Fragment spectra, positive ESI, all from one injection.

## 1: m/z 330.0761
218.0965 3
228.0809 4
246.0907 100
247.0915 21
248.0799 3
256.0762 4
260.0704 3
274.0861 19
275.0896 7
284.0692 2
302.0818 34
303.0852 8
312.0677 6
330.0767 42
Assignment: Tentative composition C20H12NO4+. Confidence 0.87. RT = 4.8 min

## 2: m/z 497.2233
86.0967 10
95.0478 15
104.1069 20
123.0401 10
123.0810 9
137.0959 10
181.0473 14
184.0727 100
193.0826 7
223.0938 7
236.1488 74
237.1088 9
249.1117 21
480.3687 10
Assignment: Low-mass fragments fit 137.0959 C9H13O+, 104.1069 C5H14NO+, 86.0967 C5H12N+. Possible markers: 104.1069 (choline). RT = 5.0 min

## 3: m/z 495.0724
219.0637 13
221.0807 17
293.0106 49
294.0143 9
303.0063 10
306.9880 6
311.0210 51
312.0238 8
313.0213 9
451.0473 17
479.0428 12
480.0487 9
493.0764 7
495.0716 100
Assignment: Ranked ion formulas (unconfirmed): C17H23N2O11S2+, score 0.19. RT = 4.4 min

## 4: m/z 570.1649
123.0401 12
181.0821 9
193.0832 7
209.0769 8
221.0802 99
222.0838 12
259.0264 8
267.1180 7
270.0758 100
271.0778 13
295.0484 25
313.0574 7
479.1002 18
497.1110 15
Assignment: Mass differences fit C3H9NO2 to 479.1002. RT = 4.4 min

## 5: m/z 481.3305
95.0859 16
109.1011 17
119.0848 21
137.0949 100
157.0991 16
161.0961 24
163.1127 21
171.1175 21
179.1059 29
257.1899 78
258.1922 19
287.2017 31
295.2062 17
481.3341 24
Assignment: Low-mass fragments fit 119.0848 C9H11+, 109.1011 C8H13+, 95.0859 C7H11+. RT = 5.1 min

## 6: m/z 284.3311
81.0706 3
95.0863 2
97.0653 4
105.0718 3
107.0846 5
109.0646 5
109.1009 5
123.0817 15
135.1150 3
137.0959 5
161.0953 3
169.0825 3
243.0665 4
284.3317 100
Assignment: No confident match or formula. RT = 5.1 min

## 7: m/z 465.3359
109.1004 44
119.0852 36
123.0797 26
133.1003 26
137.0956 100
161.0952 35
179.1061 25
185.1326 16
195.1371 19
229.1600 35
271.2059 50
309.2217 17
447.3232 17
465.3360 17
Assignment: Tentative composition C31H45O3+. Confidence 0.63. RT = 5.8 min

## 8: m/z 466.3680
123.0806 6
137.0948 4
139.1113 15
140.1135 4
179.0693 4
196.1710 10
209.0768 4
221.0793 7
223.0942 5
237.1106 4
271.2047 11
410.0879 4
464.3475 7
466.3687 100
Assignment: Low-mass fragments fit 139.1113 C9H15O+. RT = 4.6 min

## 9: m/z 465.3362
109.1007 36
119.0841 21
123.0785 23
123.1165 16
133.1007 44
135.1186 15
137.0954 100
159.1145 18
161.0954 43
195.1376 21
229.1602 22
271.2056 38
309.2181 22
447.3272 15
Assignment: Tentative composition C31H45O3+. Confidence 0.63. RT = 6.4 min

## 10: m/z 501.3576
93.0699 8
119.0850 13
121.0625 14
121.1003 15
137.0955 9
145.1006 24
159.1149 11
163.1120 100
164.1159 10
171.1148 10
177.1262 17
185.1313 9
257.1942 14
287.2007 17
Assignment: Tentative composition C31H49O5+. Confidence 0.86. RT = 4.8 min.
Ranked candidates for C31H48O5 [M+H]+: Tisocalcitate, C=C1C(=CC=C2CCCC3(C)C2CCC3C(C)C=CC(O)C(C)(C)C(=O)OC(C)C)CC(O)CC1O, p=0.19; none of these, p=0.81

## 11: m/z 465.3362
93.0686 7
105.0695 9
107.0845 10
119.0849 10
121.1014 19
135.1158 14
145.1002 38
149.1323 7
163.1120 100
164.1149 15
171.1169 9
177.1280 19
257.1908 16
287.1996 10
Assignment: Tentative composition C31H45O3+. Confidence 0.82. RT = 4.8 min

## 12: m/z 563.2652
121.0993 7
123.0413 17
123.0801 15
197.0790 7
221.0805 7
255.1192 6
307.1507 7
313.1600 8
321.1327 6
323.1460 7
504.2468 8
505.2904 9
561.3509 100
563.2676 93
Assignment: Unassigned. RT = 5.9 min

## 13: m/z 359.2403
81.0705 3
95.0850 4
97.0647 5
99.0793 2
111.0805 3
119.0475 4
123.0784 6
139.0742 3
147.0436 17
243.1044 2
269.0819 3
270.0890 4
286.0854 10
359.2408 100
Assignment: Low-mass fragments fit 111.0805 C7H11O+, 97.0647 C6H9O+, 95.0850 C7H11+. RT = 4.7 min

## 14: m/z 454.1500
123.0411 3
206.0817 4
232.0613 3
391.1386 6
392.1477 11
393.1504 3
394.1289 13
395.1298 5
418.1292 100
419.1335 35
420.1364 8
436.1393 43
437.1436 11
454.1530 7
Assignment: Ranked ion formulas (unconfirmed): C21H24F3N3O3P+, score 0.16. Mass differences fit H2O to 436.1393, 2 H2O to 418.1292, C2H4O2 to 394.1289. RT = 4.6 min

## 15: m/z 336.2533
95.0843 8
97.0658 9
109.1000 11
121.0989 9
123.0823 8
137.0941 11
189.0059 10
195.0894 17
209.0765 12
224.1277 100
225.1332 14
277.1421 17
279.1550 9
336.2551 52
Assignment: Ranked ion formulas (unconfirmed): C20H34NO3+, score 0.10. RT = 6.0 min

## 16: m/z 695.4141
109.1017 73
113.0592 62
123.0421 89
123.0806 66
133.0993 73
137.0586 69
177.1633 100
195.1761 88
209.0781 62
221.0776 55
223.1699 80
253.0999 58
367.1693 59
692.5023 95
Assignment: The ion is C41H59O9+. A better scan would help confirm this. RT = 6.2 min

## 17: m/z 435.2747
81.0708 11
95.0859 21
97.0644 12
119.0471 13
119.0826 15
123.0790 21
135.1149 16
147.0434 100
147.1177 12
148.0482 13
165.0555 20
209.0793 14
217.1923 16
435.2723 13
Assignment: Tentative composition C25H39O6+. Confidence 0.55. RT = 4.6 min

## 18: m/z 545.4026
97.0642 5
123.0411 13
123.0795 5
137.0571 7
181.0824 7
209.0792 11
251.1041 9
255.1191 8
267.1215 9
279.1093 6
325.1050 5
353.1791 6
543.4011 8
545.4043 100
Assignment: Unknown. RT = 6.0 min

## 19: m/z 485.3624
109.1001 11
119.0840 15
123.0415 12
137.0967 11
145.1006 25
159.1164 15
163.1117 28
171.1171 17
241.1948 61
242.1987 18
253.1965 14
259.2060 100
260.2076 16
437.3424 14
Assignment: The ion is C31H49O4+. RT = 5.3 min

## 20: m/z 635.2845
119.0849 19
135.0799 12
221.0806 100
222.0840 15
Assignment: Low-mass fragments fit 135.0799 C9H11O+, 119.0849 C9H11+. RT = 4.6 min

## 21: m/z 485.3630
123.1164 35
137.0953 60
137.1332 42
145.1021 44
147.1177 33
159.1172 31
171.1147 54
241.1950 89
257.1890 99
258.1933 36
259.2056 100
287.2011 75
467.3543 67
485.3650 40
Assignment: Tentative composition C31H49O4+. Confidence 0.88. RT = 4.8 min

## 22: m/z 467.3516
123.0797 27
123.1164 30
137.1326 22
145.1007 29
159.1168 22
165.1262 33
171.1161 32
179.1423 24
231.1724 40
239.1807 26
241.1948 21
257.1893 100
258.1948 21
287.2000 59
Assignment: Tentative composition C31H47O3+. Confidence 0.76. RT = 5.3 min

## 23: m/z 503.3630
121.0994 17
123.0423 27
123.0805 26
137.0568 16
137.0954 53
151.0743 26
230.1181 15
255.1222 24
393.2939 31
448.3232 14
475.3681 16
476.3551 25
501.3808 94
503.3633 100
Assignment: Mass differences fit CO to 475.3681. Low-mass fragments fit 137.0954 C9H13O+. RT = 6.3 min

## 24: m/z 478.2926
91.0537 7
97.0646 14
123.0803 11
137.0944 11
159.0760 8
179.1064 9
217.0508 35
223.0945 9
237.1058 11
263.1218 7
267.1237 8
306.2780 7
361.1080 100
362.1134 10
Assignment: The ion is C23H45NO7P+. A better scan would help confirm this. Much of the strong signal is not assigned to this ion. RT = 4.8 min

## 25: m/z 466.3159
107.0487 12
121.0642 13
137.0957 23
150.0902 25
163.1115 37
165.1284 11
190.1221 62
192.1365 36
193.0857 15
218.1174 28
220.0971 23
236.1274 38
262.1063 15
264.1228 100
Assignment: Tentative composition C26H44NO6+. This ion alone may not settle the call. Confidence 0.80. RT = 6.0 min

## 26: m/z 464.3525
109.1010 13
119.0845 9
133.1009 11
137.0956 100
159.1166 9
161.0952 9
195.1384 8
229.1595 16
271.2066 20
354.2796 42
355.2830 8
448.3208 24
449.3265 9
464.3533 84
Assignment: Low-mass fragments fit 159.1166 C12H15+, 137.0956 C9H13O+, 133.1009 C10H13+, 119.0845 C9H11+, 109.1010 C8H13+. RT = 6.4 min

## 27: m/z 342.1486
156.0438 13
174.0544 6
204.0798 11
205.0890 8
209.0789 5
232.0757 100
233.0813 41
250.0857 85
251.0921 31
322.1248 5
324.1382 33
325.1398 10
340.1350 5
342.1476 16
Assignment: Ion C23H20NO2+, likely [M+H]+ of C23H19NO2; structure open. Confidence 0.85. RT = 5.0 min

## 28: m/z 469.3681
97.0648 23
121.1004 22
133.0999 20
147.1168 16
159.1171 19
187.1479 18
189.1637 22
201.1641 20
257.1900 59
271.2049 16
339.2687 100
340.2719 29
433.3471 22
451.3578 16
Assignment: Tentative composition C31H49O3+. Confidence 0.83. RT = 6.1 min

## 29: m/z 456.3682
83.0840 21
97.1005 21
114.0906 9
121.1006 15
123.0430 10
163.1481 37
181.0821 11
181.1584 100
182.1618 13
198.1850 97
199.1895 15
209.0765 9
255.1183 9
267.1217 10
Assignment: Tentative composition C26H50NO5+. Confidence 0.59. RT = 6.5 min

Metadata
Listed for the study as a whole: Acremonium antarcticum, Acremonium blochii, Acremonium furcatum, Acremonium persicinum
MS platform: impact HD
Preparation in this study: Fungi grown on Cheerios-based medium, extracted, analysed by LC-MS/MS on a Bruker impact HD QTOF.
Method: LC-MS/MS, Bruker impact HD
Medium: Cheerios-based medium
Dataset: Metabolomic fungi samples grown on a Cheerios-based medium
Keywords: Metabolomic, fungi, Microbes, Cheerios
